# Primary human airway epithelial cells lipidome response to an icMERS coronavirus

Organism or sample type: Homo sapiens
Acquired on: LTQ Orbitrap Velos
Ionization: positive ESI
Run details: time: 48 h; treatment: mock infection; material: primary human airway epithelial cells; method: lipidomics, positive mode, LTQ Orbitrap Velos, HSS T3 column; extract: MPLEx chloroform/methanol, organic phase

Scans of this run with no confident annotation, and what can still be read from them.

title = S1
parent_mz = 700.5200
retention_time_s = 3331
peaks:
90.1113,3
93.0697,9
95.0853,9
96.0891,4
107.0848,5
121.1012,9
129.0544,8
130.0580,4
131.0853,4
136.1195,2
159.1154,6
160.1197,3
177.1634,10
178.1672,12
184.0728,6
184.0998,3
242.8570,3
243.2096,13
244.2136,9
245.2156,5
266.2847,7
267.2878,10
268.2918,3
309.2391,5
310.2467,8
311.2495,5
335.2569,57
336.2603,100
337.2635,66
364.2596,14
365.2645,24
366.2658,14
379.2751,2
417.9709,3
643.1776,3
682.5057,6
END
By mass alone: 129.0544 C6H9O3+, 121.1012 C9H13+, 95.0853 C7H11+, 93.0697 C7H9+. Candidate ion formulas, none certain: C41H70N3O6+ (85% of fragment height).

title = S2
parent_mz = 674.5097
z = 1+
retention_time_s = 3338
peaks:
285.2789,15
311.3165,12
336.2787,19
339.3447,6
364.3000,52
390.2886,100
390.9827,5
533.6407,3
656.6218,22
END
Ion formula probably C37H73NO7P+.
Peaks: 285.2789: C18H37O2+ | 364.3000: C26H38N+

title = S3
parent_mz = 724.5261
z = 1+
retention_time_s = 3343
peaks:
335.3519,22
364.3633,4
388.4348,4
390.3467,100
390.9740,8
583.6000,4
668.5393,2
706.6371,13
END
Composition C41H75NO7P+; not identified further. A better scan would help confirm this.
Peaks: 390.3467: C26H46O2+•

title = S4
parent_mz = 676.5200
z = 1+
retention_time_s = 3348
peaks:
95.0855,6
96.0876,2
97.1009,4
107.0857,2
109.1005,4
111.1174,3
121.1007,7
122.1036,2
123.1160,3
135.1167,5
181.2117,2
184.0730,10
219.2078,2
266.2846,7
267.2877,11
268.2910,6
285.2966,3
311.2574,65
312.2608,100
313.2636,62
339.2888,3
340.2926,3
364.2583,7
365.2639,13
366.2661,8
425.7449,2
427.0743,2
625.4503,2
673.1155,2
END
By mass alone: 135.1167 C10H15+, 121.1007 C9H13+, 95.0855 C7H11+.

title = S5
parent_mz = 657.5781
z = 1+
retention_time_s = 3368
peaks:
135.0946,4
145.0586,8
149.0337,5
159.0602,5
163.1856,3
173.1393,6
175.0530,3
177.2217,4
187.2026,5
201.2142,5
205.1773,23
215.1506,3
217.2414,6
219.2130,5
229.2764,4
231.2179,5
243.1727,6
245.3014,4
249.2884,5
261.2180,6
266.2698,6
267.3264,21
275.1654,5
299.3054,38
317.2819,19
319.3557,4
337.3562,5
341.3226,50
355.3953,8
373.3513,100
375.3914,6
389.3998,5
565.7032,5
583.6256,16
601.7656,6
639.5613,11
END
Composition C43H77O4+; not identified further. A better scan would help confirm this. Some main peaks are unassigned, so the spectrum may be mixed.

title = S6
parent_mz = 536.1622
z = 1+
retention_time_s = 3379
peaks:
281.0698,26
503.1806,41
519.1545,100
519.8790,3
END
Likely siloxane background ion. A better scan would help confirm this.

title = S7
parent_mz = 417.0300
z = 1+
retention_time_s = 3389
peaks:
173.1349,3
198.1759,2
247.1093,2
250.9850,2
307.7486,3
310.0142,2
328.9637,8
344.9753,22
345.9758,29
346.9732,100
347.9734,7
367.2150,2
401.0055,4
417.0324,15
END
Likely inorganic or metal-containing ion.

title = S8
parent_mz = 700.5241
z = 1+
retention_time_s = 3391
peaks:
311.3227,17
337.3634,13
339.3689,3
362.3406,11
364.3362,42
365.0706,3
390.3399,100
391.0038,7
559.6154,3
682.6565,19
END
C39H75NO7P+; most likely C39H74NO7P as [M+H]+. No structure assigned. A better scan would help confirm this.
Peaks: 362.3406: C24H44NO+

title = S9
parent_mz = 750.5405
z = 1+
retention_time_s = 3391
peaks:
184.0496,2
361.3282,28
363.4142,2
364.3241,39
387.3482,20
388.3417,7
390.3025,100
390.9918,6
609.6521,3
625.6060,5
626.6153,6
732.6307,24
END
Composition C43H77NO7P+; not identified further. A better scan would help confirm this.
Peaks: 388.3417: C22H46NO4+

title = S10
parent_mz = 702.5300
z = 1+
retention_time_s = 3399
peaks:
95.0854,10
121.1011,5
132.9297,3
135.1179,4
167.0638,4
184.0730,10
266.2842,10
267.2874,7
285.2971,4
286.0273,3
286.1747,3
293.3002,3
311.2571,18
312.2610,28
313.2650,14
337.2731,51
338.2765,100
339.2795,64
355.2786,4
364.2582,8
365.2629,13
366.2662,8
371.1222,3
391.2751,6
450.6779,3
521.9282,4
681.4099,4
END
Ion formula probably C39H75NO7P+. The selected precursor is its M+2 isotope peak.

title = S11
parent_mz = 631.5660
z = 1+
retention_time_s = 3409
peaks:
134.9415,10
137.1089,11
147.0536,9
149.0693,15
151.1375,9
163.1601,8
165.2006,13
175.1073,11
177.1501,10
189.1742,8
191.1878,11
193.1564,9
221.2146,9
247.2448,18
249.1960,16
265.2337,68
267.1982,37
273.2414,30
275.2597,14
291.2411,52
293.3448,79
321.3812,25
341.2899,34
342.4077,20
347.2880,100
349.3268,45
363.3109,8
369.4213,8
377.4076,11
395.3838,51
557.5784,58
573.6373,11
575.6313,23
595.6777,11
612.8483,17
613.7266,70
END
Composition C41H75O4+; not identified further. A better scan would help confirm this. Some main peaks are unassigned, so the spectrum may be mixed.

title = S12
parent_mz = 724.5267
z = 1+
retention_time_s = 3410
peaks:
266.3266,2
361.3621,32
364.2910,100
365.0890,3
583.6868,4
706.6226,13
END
Composition C41H75NO7P+; not identified further. A better scan would help confirm this.

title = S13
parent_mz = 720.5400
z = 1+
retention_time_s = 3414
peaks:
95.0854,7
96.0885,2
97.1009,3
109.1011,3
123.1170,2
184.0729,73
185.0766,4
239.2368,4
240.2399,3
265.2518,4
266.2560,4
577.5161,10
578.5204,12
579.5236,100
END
Mass differences fit C2H8NO4P to 579.5236. By mass alone: 95.0854 C7H11+.

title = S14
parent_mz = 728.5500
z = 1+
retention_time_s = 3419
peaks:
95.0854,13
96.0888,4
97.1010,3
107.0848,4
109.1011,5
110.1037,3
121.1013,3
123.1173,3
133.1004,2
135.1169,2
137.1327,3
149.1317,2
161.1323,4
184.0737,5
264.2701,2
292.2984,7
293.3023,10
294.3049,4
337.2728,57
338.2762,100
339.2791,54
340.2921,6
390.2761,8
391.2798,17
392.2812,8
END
By mass alone: 109.1011 C8H13+, 95.0854 C7H11+.

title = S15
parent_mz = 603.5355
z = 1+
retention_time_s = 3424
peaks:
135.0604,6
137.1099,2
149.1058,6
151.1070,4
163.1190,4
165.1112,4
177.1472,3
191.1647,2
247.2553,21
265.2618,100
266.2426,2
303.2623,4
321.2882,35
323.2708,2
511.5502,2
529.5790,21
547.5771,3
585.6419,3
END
Composition C39H71O4+; not identified further. A better scan would help confirm this. Some main peaks are unassigned, so the spectrum may be mixed.

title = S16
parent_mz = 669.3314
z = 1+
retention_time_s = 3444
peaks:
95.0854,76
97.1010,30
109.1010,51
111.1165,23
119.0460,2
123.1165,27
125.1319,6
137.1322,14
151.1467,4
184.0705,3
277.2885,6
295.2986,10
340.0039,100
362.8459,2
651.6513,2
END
By mass alone: 137.1322 C10H17+, 125.1319 C9H17+, 123.1165 C9H15+, 111.1165 C8H15+, 109.1010 C8H13+, 97.1010 C7H13+, 95.0854 C7H11+.
